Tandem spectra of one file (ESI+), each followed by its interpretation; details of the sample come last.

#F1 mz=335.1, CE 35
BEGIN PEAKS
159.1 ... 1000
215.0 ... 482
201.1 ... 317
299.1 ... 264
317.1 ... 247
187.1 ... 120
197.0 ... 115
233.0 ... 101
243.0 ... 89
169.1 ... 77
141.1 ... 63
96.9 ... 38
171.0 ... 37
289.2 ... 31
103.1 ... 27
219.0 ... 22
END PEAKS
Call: Tentative composition C14H23O9+. This spectrum alone may not be enough to confirm it. RT 6.1 min.

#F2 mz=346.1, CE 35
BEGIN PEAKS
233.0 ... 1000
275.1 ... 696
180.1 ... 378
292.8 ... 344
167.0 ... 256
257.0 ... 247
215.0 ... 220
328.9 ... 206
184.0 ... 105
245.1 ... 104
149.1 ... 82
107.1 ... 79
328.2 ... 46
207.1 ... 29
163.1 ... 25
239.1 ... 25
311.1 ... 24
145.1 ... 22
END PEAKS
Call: Tentative composition C15H24NO8+. This spectrum alone may not be enough to confirm it. RT 5.8 min.

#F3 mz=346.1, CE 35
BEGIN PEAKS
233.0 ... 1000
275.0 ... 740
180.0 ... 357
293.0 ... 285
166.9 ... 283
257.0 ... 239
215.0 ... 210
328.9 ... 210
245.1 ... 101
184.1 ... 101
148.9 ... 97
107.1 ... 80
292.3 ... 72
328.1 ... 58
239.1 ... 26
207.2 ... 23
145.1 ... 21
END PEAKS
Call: Tentative composition C15H24NO8+. This spectrum alone may not be enough to confirm it. RT 5.8 min.
